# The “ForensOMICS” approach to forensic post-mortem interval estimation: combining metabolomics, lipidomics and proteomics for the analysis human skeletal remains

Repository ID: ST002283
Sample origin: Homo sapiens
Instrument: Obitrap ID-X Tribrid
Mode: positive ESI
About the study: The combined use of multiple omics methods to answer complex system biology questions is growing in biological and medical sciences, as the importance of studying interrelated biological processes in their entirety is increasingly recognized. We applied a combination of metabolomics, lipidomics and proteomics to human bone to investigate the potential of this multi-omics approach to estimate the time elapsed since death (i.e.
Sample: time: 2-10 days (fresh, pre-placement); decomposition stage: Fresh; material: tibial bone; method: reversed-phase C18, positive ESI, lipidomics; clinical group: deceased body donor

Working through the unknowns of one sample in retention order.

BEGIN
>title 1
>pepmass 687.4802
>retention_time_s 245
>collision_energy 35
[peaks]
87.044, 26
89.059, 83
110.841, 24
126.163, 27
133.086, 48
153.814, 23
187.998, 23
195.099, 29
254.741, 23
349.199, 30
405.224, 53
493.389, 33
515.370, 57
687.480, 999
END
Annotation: Tentative composition C39H68NaO8+. This ion alone may not settle the call.
Assigned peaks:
  687.480: C39H68NaO8+ precursor
  493.389: C30H53O5+
  405.224: C21H34NaO6+
  195.099: C9H16NaO3+
  87.044: C4H7O2+

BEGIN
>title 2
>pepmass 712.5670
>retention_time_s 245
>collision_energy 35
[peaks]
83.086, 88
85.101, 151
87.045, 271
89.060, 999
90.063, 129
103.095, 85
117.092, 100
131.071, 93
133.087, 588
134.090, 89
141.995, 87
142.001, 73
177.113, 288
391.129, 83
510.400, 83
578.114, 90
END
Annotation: Fragments with one fitting formula: 85.101 C6H13+, 83.086 C6H11+. The spectrum may be mixed.

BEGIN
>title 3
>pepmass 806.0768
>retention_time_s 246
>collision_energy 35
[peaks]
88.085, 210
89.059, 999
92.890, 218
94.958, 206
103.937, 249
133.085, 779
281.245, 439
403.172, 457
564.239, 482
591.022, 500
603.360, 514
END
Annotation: Fragments with one fitting formula: 133.085 C6H13O3+, 89.059 C4H9O2+. The spectrum may be mixed.

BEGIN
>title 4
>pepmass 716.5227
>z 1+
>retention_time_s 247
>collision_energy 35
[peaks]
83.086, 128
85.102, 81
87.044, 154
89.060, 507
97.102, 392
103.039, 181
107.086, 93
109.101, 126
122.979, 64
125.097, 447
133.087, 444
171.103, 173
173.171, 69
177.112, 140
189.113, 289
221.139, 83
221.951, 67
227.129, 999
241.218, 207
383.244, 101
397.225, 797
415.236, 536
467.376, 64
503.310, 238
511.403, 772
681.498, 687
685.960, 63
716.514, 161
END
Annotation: Fragments with one fitting formula: 109.101 C8H13+, 107.086 C8H11+, 85.102 C6H13+, 83.086 C6H11+.

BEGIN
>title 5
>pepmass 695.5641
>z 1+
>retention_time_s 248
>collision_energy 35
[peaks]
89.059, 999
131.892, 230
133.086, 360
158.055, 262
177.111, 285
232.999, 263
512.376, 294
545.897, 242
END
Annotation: Fragments with one fitting formula: 133.086 C6H13O3+, 89.059 C4H9O2+. The spectrum may be mixed.

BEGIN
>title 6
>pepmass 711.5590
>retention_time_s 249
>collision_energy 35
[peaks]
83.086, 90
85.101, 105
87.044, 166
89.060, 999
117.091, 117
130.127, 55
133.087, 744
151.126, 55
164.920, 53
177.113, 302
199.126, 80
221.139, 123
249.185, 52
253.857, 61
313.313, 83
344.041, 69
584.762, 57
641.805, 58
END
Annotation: Tentative composition C41H76NO8+. The selected precursor is its M+1 isotope peak. The spectrum may be mixed.

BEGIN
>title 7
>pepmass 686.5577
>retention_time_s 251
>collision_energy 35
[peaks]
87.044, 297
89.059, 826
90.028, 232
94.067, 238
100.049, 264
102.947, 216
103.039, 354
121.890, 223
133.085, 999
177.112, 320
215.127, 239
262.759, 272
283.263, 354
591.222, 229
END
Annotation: Fragments with one fitting formula: 133.085 C6H13O3+, 103.039 C4H7O3+, 89.059 C4H9O2+, 87.044 C4H7O2+. Candidate ion formulas, none certain: C39H76NO8+ (58% of fragment height). The spectrum may be mixed.

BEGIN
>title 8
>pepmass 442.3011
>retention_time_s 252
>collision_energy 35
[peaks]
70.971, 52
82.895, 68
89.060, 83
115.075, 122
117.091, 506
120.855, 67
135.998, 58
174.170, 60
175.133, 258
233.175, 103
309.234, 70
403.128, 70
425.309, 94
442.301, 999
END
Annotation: Tentative composition C26H42NaO4+. The selected precursor is its M+1 isotope peak. The spectrum may be mixed.

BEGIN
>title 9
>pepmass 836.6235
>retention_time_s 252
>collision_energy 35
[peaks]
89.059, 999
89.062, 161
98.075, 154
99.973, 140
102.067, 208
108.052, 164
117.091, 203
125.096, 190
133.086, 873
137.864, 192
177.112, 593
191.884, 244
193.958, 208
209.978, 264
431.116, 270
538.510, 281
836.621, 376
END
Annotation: Fragments with one fitting formula: 133.086 C6H13O3+, 125.096 C8H13O+, 117.091 C6H13O2+, 89.059 C4H9O2+. The spectrum may be mixed.

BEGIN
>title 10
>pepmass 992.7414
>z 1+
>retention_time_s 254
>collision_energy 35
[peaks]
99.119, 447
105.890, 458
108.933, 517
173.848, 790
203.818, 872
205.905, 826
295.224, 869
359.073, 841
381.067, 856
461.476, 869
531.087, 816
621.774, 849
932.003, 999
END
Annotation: Tentative composition C57H102NO12+. A better scan would help confirm this. Some main peaks are unassigned, so the spectrum may be mixed.

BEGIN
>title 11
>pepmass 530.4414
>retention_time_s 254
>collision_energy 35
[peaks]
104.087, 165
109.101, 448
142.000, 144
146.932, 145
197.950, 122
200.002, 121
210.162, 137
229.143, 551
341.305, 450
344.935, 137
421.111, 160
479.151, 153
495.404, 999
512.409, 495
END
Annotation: Tentative composition C30H60NO6+.
Assigned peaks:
  495.404: C30H55O5+
  341.305: C21H41O3+
  229.143: C12H21O4+
  109.101: C8H13+

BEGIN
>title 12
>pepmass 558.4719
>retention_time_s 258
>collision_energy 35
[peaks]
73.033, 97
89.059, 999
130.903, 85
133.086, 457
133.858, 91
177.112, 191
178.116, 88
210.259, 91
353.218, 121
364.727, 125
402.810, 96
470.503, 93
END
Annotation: Tentative composition C30H65NNaO6+. This ion alone may not settle the call. The spectrum may be mixed.

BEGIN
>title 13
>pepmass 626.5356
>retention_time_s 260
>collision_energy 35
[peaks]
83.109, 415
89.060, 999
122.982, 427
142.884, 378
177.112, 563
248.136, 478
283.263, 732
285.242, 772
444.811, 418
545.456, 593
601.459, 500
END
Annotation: Ion C37H72NO6+, likely [M+NH4]+ of C37H68O6; structure open. A better scan would help confirm this.
Assigned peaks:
  545.456: C35H61O4+
  285.242: C17H33O3+
  283.263: C18H35O2+

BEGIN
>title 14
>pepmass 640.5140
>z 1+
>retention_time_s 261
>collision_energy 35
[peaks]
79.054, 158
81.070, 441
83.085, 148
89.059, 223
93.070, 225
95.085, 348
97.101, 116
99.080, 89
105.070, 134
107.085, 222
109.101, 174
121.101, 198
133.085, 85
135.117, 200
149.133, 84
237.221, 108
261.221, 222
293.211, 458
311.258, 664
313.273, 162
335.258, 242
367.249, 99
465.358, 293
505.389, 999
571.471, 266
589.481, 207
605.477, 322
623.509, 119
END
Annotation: Ion C37H70NO7+, likely [M+NH4]+ of C37H66O7; structure open.
Assigned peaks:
  623.509: C37H69NO6+•
  605.477: C37H65O6+
  465.358: C28H49O5+
  335.258: C21H35O3+
  313.273: C19H37O3+
  311.258: C19H35O3+
  293.211: C18H29O3+
  261.221: C18H29O+
  237.221: C16H29O+
  149.133: C11H17+
  135.117: C10H15+
  121.101: C9H13+
  109.101: C8H13+
  107.085: C8H11+
  105.070: C8H9+
  99.080: C6H11O+
  97.101: C7H13+
  95.085: C7H11+
  93.070: C7H9+
  83.085: C6H11+
  81.070: C6H9+
  79.054: C6H7+

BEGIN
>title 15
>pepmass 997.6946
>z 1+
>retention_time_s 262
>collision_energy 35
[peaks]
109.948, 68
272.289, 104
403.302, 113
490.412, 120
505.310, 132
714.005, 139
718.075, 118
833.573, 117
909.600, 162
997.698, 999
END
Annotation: Tentative composition C57H98NaO12+. This ion alone may not settle the call.

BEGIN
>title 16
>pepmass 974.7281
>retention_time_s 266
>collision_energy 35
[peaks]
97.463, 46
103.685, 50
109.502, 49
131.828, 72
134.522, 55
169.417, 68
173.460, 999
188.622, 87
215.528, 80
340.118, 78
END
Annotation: Tentative composition C57H100NO11+. This ion alone may not settle the call. Some main peaks are unassigned, so the spectrum may be mixed.

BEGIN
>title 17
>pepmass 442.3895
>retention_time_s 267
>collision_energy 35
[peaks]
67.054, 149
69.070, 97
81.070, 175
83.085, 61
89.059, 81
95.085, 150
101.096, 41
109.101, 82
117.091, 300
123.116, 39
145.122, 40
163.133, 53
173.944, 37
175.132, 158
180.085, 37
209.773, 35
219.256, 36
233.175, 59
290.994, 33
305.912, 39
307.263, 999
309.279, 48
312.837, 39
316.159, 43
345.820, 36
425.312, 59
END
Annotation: Fragments with one fitting formula: 163.133 C8H19O3+, 117.091 C6H13O2+, 109.101 C8H13+, 95.085 C7H11+, 89.059 C4H9O2+, 83.085 C6H11+, 81.070 C6H9+, 69.070 C5H9+, 67.054 C5H7+. Candidate ion formulas, none certain: C26H52NO4+ (71% of fragment height). The spectrum may be mixed.

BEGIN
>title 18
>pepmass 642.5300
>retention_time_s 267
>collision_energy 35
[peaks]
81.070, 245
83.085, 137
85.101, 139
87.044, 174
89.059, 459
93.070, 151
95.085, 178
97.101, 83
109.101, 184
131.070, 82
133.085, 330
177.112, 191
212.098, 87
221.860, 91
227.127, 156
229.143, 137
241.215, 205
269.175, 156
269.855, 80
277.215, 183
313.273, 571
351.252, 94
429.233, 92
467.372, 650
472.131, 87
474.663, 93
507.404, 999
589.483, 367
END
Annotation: Tentative composition C37H72NO7+. The spectrum may be mixed.
Possible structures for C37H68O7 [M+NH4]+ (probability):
  Annomontacin, CCCCCCCCCCCCC(O)C1CCC(C(O)CCCCCCC(O)CCCCCC(O)CC2=CC(C)OC2=O)O1: 0.04
  Squamoxinone, CCCCCCCCCCCCC(O)C1CCC(C(O)CCCCCC(O)CCCCCCC2CC(CC(C)=O)C(=O)O2)O1: 0.04
  Rollinecin a, CCCCCCCCCCCCC(O)C1CCC(C(O)CCC(O)CCCCCCCCCC(O)CC2=CC(C)OC2=O)O1: 0.04
  something else: 0.88
Assigned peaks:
  589.483: C37H65O5+
  467.372: C28H51O5+
  351.252: C21H35O4+
  313.273: C19H37O3+
  277.215: C18H29O2+
  269.175: C15H25O4+
  241.215: C15H29O2+
  229.143: C12H21O4+
  227.127: C12H19O4+
  131.070: C6H11O3+
  109.101: C8H13+
  97.101: C7H13+
  95.085: C7H11+
  93.070: C7H9+
  87.044: C4H7O2+
  85.101: C6H13+
  83.085: C6H11+
  81.070: C6H9+

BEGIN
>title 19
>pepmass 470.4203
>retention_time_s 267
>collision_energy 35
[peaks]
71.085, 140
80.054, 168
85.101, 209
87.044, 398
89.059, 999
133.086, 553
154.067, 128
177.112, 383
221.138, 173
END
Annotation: Tentative composition C28H56NO4+. This spectrum alone may not be enough to confirm it. The spectrum may be mixed.
Possible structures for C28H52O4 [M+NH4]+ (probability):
  bis(8-methylnonyl) cyclohexane-1,2-dicarboxylate, CC(C)CCCCCCCOC(=O)C1CCCCC1C(=O)OCCCCCCCC(C)C: 0.18
  CC(C)CCCCCCCCCCCCCCCCCOC(=O)C1CCCCC1C(=O)O: 0.03
  didecyl cyclohexane-1,2-dicarboxylate, CCCCCCCCCCOC(=O)C1CCCCC1C(=O)OCCCCCCCCCC: 0.03
  something else: 0.76
Assigned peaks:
  87.044: C4H7O2+
  85.101: C6H13+
  71.085: C5H11+
